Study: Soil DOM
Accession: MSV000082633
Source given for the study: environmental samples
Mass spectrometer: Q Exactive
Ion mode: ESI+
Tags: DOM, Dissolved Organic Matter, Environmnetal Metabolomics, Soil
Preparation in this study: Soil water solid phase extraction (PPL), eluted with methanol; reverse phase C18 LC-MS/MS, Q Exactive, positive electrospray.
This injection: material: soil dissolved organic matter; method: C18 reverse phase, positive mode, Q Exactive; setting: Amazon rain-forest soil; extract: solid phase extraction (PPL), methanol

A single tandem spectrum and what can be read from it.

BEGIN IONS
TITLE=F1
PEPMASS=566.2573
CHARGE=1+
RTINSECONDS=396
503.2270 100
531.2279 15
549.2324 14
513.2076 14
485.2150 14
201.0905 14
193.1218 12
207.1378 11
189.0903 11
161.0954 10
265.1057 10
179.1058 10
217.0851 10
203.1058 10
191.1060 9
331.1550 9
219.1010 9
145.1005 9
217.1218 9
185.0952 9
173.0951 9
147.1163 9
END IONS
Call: Peaks explained: 549.2324 C28H37O11+, 513.2076 C28H33O9+, 503.2270 C27H35O9+. Tentative composition C28H40NO11+. Confidence 0.57.
